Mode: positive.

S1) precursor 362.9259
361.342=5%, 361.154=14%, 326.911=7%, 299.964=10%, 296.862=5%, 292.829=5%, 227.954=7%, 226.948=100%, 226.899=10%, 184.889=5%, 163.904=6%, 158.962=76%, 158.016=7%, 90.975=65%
Likely inorganic or metal-containing ion. Retention time: 14.1 min.

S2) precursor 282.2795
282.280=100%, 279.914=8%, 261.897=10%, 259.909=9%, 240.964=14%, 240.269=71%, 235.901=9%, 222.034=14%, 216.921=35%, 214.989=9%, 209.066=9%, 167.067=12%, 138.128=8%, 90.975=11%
Ion formula probably C18H36NO+. Retention time: 14.2 min.

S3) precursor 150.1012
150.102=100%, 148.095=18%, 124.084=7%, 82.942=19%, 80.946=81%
Ion formula probably C8H12N3+. A better scan would help confirm this. Retention time: 14.1 min.

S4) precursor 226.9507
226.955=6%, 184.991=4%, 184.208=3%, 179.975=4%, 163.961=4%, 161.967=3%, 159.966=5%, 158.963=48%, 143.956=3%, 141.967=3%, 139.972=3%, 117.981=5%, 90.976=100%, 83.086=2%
Probably not a sample metabolite as such: salt cluster ion, C3HO4F3Na3+. A better scan would help confirm this. Retention time: 14.2 min.

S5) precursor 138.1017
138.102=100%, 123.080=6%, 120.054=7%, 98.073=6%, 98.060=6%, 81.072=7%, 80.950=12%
Ion formula probably C7H12N3+. A better scan would help confirm this. Retention time: 14.2 min.

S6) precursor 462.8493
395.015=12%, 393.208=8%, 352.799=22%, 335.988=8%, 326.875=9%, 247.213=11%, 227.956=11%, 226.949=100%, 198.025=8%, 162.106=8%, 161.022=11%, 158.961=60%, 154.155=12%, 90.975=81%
Likely inorganic or metal-containing ion. Retention time: 14.2 min.

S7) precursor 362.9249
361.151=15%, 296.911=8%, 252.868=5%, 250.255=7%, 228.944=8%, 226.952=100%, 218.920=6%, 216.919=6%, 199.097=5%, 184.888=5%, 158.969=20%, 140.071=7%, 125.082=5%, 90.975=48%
Likely inorganic or metal-containing ion. Retention time: 14.1 min.

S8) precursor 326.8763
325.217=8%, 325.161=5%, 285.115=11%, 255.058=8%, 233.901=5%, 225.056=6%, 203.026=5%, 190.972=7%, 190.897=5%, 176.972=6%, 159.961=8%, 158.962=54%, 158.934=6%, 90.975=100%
Likely inorganic or metal-containing ion. A better scan would help confirm this. Retention time: 14.1 min.

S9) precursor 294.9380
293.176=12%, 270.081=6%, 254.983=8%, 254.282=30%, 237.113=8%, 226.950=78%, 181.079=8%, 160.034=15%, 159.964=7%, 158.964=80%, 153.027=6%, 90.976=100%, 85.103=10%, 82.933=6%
Likely inorganic or metal-containing ion. Retention time: 14.1 min.

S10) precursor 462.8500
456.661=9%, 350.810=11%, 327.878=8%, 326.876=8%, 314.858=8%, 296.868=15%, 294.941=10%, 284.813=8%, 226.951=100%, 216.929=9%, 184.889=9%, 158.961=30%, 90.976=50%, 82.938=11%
Likely inorganic or metal-containing ion. A better scan would help confirm this. Retention time: 14.1 min.

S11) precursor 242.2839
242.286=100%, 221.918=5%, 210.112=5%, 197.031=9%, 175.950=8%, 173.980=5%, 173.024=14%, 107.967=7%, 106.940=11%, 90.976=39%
Ion formula probably C16H36N+. Retention time: 14.1 min.

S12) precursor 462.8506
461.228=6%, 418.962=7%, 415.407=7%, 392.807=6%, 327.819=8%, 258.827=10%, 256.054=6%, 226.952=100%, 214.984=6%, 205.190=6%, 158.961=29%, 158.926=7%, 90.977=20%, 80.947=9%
Likely inorganic or metal-containing ion. A better scan would help confirm this. Retention time: 14.2 min.

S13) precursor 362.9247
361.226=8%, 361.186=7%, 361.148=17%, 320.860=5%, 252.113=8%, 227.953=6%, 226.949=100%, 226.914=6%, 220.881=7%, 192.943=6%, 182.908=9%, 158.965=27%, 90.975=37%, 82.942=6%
Likely inorganic or metal-containing ion. Retention time: 14.1 min.

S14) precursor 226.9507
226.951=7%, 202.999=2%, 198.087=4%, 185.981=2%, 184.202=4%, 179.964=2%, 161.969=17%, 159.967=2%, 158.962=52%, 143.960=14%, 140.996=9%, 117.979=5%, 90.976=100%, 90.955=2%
Probably not a sample metabolite as such: salt cluster ion, C3HO4F3Na3+. A better scan would help confirm this. Retention time: 14.2 min.

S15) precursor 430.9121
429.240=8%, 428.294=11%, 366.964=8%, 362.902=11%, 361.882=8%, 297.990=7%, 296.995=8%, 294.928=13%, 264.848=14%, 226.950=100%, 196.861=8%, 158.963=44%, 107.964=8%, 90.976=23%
Likely inorganic or metal-containing ion. A better scan would help confirm this. Retention time: 14.0 min.

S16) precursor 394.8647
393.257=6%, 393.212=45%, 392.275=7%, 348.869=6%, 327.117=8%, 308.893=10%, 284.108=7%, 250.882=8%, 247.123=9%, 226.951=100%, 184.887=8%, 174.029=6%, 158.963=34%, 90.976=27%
Likely inorganic or metal-containing ion. Retention time: 14.2 min.

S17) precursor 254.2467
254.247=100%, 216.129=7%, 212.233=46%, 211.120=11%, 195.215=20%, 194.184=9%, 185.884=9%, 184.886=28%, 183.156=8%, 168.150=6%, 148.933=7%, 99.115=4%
Ion formula probably C16H32NO+. A better scan would help confirm this. Retention time: 14.2 min.

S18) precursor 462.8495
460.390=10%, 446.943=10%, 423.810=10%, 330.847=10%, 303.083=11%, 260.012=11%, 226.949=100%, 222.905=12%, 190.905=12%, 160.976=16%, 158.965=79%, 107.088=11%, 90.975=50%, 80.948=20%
Likely inorganic or metal-containing ion. A better scan would help confirm this. Retention time: 14.2 min.

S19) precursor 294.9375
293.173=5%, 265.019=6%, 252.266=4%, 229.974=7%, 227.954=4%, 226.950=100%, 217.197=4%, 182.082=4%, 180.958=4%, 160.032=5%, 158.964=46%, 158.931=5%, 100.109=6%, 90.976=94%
Likely inorganic or metal-containing ion. Retention time: 14.1 min.

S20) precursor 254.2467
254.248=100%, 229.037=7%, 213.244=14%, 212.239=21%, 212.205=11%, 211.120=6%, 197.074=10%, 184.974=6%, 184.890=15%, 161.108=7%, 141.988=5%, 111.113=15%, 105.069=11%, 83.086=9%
Composition C16H32NO+; not identified further. A better scan would help confirm this. Retention time: 14.1 min.

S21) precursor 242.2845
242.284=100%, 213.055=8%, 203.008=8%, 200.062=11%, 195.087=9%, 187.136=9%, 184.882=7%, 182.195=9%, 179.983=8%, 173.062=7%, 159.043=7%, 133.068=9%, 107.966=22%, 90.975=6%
Ion formula probably C16H36N+. Retention time: 14.1 min.

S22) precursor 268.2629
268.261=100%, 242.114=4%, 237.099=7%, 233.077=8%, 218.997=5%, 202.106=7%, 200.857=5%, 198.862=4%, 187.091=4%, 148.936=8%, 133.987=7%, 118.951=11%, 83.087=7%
Ion formula probably C17H34NO+. A better scan would help confirm this. Retention time: 14.2 min.

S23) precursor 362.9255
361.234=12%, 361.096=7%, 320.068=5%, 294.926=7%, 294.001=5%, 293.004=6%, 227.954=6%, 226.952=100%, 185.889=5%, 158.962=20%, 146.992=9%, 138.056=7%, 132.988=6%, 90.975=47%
Likely inorganic or metal-containing ion. Retention time: 14.1 min.

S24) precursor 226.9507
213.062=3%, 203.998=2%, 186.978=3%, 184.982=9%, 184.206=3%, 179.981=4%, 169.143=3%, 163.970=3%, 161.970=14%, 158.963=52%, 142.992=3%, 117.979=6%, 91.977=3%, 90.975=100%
Likely inorganic or metal-containing ion. Retention time: 14.2 min.

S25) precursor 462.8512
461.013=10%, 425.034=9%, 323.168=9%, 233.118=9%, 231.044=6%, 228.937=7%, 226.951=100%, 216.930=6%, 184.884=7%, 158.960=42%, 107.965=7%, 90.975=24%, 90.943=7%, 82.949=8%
Likely inorganic or metal-containing ion. A better scan would help confirm this. Retention time: 14.1 min.

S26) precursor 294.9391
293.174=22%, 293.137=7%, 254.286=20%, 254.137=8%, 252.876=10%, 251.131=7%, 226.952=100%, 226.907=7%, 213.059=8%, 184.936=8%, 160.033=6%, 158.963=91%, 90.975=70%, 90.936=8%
Probably not a sample metabolite as such: salt cluster ion, C4O4F6Na3+. Retention time: 14.1 min.

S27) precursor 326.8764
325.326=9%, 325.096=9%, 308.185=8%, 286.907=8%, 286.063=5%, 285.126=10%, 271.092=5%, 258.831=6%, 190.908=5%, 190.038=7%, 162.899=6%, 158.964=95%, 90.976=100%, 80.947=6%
Likely inorganic or metal-containing ion. A better scan would help confirm this. Retention time: 14.1 min.

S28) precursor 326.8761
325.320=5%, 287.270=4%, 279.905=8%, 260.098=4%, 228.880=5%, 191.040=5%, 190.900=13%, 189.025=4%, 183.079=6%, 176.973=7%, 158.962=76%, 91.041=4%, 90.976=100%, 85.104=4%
Likely inorganic or metal-containing ion. Retention time: 14.0 min.

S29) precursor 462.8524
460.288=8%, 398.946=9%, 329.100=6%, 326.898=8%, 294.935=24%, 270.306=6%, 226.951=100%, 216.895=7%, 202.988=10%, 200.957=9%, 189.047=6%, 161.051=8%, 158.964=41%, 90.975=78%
Likely inorganic or metal-containing ion. Retention time: 14.1 min.

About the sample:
Organism or sample type: Citrus sinensis
Mass spectrometer: maXis 4G
Preparation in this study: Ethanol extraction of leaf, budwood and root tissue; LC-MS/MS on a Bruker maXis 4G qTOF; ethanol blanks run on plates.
Genotype: rootstock Swingle
Health: Survivor
Material: Roots
Extract: ethanol
Strain: Hamlin scion
Disease rating: 2
Setting: orchard grove
Study: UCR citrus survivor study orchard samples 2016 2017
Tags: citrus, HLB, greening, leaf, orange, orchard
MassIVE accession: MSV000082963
